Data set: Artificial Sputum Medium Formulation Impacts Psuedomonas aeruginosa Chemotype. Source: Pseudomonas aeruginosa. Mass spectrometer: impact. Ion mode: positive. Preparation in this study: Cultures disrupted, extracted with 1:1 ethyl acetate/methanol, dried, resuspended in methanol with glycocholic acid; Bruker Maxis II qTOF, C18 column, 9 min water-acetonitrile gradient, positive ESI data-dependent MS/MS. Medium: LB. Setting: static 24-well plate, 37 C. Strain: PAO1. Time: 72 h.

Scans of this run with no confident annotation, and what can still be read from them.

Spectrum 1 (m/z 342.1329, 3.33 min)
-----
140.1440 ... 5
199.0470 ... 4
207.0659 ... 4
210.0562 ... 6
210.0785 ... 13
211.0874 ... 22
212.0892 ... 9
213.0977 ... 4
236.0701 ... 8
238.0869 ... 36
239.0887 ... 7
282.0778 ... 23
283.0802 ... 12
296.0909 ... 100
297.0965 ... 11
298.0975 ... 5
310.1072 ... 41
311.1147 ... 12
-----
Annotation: Neutral losses: CH4O to 310.1072, C2H6O to 296.0909. Likely formula C19H19NO5 ([M+H]+, ion C19H20NO5+). This scan alone may not settle the call.
Candidates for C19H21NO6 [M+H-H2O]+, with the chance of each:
Oxodipine, CCOC(=O)C1=C(C)NC(C)=C(C(=O)OC)C1c1cccc2c1OCO2: 0.19
something else: 0.81

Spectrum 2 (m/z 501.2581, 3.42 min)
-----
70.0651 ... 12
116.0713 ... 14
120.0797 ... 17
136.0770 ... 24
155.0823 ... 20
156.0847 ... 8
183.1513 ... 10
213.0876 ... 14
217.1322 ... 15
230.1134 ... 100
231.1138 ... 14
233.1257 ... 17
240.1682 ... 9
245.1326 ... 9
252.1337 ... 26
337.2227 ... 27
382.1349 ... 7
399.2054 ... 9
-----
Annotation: Ion formula probably C27H37N2O7+.

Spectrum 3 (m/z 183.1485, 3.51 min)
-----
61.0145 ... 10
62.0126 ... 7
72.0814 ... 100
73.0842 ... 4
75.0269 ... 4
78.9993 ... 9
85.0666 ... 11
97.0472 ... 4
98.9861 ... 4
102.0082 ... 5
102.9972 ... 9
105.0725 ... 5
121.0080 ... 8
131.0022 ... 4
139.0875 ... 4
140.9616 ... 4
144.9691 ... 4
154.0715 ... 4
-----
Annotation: Ion formula probably C10H19N2O+.

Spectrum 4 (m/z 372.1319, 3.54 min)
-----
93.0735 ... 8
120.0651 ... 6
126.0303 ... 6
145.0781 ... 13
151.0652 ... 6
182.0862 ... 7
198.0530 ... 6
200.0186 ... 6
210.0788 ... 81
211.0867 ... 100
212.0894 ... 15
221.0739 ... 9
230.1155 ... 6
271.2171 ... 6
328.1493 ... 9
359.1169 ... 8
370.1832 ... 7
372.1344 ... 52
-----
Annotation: Neutral losses: C6H10O5 to 210.0788. Low-mass fragments fit 120.0651 C4H10NO3+.

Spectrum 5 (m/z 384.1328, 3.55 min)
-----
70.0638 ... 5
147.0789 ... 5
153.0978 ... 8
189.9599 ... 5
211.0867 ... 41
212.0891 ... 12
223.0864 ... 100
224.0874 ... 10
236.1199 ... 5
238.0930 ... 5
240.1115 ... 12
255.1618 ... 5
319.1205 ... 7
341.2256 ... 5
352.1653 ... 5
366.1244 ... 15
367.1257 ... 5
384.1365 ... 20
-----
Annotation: Likely formula C23H17N3O3 ([M+H]+, ion C23H18N3O3+).

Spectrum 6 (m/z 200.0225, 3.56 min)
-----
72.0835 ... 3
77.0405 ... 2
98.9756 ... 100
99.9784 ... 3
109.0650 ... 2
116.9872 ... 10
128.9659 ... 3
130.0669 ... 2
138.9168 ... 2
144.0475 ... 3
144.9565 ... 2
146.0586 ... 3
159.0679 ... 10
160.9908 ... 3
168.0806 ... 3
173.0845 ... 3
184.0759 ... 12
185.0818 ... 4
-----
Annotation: Reads as calcium adduct ion (CaC6H10NO4+).

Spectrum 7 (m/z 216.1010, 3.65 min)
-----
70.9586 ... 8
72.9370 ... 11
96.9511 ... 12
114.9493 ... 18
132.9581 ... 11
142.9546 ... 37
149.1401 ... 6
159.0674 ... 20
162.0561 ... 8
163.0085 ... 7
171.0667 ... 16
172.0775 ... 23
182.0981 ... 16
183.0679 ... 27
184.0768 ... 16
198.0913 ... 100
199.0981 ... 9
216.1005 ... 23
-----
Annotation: Neutral losses: H2O to 198.0913. Likely formula C13H13NO2 ([M+H]+, ion C13H14NO2+). This scan alone may not settle the call.

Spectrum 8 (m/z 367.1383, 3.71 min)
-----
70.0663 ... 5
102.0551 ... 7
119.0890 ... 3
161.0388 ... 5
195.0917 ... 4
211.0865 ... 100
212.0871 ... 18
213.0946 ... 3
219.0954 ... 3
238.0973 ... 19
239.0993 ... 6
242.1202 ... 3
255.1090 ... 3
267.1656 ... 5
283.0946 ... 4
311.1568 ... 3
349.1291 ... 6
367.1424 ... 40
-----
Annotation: Neutral losses: C5H7NO3 to 238.0973. Low-mass fragments fit 102.0551 C4H8NO2+.

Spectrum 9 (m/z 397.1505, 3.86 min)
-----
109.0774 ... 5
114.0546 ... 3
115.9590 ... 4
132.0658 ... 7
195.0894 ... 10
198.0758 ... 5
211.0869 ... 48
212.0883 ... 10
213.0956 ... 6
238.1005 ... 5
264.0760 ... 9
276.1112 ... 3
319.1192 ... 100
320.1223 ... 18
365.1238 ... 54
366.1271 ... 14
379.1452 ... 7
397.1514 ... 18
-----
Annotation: Neutral losses: CH4O to 365.1238. Low-mass fragments fit 132.0658 C5H10NO3+.

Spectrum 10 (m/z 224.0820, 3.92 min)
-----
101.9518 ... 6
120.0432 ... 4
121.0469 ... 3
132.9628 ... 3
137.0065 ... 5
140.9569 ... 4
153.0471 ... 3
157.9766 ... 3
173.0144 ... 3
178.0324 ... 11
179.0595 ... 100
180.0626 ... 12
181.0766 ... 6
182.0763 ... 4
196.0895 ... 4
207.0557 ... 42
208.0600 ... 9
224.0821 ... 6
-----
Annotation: Neutral losses: NH3 to 207.0557. [M+H]+ of C13H9N3O, probably phenazine-1-carboxamide, NC(=O)c1cccc2nc3ccccc3nc12. Class: Diazanaphthalenes. This scan alone may not settle the call.
Candidates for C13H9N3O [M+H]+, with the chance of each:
phenazine-1-carboxamide, NC(=O)c1cccc2nc3ccccc3nc12: 0.87
something else: 0.13

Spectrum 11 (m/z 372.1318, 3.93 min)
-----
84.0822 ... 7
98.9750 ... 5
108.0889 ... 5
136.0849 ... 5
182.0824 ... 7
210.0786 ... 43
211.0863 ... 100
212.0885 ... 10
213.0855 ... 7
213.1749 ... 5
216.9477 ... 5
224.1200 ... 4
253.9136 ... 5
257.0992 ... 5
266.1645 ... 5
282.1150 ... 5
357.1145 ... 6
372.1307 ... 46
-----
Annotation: Ion formula probably C20H17F3N3O+. This scan alone may not settle the call.
Candidates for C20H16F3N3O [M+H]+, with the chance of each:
O=C(Nc1cccc(C(F)(F)F)c1)c1ccccc1NCc1ccncc1: 0.29
something else: 0.71

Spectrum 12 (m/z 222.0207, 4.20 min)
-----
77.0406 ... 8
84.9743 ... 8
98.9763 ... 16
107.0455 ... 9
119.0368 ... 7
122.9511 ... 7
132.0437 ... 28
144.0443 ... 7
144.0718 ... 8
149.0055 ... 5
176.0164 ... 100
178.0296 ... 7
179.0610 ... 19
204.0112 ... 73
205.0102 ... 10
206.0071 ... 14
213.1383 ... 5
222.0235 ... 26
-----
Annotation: Neutral losses: H2O to 204.0112, CH2O2 to 176.0164. [M+H]+ of C10H7NO3S, probably Aeruginoic acid, O=C(O)c1csc(-c2ccccc2O)n1. Class: Azoles.
Candidates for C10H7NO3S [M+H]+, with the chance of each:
Aeruginoic acid, O=C(O)c1csc(-c2ccccc2O)n1: 0.76
something else: 0.24

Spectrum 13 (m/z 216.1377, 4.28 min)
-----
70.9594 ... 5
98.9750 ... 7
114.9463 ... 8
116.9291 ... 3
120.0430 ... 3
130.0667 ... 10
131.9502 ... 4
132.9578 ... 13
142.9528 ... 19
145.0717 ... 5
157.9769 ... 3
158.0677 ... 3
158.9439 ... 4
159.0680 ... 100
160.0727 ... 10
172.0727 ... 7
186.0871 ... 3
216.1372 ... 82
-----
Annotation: Likely formula C14H17NO ([M+H]+, ion C14H18NO+).
Candidates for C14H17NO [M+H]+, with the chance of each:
4-(butylamino)naphthalen-1-ol, CCCCNc1ccc(O)c2ccccc12: 0.18
Pseudane V, CCCCCc1cc(=O)c2ccccc2[nH]1: 0.11
2-isopentylquinoline-4-one, CC(C)CCc1cc(=O)c2ccccc2[nH]1: 0.04
something else: 0.67

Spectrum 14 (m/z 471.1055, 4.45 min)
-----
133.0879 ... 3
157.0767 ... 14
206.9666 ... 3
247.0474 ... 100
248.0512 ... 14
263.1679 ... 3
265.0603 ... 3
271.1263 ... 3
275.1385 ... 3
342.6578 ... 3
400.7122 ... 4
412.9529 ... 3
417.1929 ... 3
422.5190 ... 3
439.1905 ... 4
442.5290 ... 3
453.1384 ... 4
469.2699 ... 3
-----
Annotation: Ion formula probably C26H16N4NaO4+.

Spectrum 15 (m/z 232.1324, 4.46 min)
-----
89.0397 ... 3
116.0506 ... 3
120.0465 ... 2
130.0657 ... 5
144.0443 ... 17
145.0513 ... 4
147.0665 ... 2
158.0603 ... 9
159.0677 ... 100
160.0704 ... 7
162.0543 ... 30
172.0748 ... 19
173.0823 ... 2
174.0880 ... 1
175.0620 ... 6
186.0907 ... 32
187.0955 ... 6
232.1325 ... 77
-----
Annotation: Neutral losses: C2H6O to 186.0907. Main product ions: 186.0907 C12H12NO+, 172.0748 C11H10NO+, 162.0543 C9H8NO2+, 158.0603 C10H8NO+, 144.0443 C9H6NO+, 130.0657 C9H8N+. Tentatively 1-hydroxy-2-pentylquinolin-4-one, CCCCCc1cc(=O)c2ccccc2n1O (C14H17NO2, [M+H]+). Class: Quinolines and derivatives.
Candidates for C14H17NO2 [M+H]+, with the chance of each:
1-hydroxy-2-pentylquinolin-4-one, CCCCCc1cc(=O)c2ccccc2n1O: 0.59
something else: 0.41

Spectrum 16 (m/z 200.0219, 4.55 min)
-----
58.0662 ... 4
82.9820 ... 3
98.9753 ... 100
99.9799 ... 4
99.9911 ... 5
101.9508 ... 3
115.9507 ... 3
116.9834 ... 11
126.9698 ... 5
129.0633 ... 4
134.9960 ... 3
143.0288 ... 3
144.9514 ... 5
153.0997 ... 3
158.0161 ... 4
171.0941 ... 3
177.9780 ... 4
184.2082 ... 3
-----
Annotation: Likely inorganic or metal-containing ion.

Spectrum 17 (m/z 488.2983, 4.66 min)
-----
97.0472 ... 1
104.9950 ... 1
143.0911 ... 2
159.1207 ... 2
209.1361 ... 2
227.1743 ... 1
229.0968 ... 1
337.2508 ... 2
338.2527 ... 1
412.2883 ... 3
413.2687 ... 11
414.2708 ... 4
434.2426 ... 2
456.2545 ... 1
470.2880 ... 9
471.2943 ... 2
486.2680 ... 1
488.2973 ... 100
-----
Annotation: Neutral losses: H2O to 470.2880. Fragments: 470.2880 C26H41NNaO5+, 413.2687 C26H37O4+, 338.2527 C16H36NO6+. [M+Na]+ of C26H43NO6; a weak lead is glycocholic acid, CC(CCC(=O)NCC(=O)O)C1CCC2C3C(O)CC4CC(O)CCC4(C)C3CC(O)C12C or something close to it. Class: Steroids and steroid derivatives.

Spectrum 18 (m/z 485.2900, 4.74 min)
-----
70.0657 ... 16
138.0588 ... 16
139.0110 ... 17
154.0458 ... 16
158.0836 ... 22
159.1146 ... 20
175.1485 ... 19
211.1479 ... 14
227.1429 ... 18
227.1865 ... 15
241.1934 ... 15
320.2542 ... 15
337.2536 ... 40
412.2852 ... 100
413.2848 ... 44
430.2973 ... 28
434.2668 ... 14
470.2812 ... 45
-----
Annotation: No confident match or formula.

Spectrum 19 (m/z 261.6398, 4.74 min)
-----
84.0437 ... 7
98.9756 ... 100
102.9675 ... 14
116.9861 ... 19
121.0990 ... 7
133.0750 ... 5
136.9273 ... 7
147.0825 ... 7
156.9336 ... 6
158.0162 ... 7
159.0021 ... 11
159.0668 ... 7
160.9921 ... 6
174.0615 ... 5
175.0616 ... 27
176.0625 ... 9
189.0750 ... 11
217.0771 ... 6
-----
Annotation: Likely inorganic or metal-containing ion. This scan alone may not settle the call.

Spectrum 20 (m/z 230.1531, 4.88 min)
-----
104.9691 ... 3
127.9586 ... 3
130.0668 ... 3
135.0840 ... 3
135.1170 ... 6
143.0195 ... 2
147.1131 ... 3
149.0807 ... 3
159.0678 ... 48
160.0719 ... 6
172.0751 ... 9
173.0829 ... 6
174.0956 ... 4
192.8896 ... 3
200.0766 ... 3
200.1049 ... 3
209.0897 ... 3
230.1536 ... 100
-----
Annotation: Likely formula C15H19NO ([M+H]+, ion C15H20NO+). This scan alone may not settle the call.
Candidates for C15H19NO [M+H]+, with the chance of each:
2-hexyl-1H-quinolin-4-one, CCCCCCc1cc(=O)c2ccccc2[nH]1 (in silico): 0.10
something else: 0.90

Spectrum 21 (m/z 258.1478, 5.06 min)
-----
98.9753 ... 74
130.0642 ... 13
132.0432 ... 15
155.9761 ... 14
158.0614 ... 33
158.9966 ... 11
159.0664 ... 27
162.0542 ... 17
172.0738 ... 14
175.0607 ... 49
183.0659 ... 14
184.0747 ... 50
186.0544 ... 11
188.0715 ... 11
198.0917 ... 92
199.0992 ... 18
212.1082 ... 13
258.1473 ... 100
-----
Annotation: Low-mass fragments fit 130.0642 C9H8N+.

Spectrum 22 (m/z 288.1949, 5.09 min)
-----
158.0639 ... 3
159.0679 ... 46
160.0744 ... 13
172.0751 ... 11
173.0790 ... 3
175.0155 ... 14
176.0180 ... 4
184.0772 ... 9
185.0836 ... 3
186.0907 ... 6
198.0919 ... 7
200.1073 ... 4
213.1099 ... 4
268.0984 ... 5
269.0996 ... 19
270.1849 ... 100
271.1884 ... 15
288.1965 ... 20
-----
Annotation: Neutral losses: H2O to 270.1849. Ion formula probably C18H26NO2+. This scan alone may not settle the call.

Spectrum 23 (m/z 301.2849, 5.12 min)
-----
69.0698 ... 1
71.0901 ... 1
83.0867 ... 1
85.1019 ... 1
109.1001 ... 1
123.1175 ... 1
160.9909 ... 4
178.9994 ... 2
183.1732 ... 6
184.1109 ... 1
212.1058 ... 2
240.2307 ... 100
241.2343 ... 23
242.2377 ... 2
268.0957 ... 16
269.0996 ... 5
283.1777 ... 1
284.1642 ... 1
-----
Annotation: Likely formula C17H36N2O2 ([M+H]+, ion C17H37N2O2+). This scan alone may not settle the call.
Candidates, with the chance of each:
lauramidopropyl dimethylamine oxide, CCCCCCCCCCCC(=O)NCCC[N+](C)(C)[O-] as [M+H]+: 0.24
3-(dodecanoylamino)propyl-hydroxy-dimethylazanium, CCCCCCCCCCCC(=O)NCCC[N+](C)(C)O as [M]+: 0.04
something else: 0.72

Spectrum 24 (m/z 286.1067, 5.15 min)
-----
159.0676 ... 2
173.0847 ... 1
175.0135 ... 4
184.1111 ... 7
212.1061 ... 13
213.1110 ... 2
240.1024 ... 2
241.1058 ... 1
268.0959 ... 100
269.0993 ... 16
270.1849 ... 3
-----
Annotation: Neutral losses: H2O to 268.0959, C2H2O3 to 212.1061. [M+H]+ of C16H15NO4, probably Coumarin 343, O=C(O)c1cc2cc3c4c(c2oc1=O)CCCN4CCC3. Class: Coumarins and derivatives.
Candidates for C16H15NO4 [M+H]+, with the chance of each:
Coumarin 343, O=C(O)c1cc2cc3c4c(c2oc1=O)CCCN4CCC3: 0.82
something else: 0.18

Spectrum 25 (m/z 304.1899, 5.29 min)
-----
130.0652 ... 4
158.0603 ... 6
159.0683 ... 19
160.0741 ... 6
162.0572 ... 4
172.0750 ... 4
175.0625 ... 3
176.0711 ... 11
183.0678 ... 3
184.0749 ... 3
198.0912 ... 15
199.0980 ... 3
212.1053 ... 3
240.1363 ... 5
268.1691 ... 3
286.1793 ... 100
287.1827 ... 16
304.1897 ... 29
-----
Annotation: Neutral losses: H2O to 286.1793. Ion formula probably C18H26NO3+. This scan alone may not settle the call.
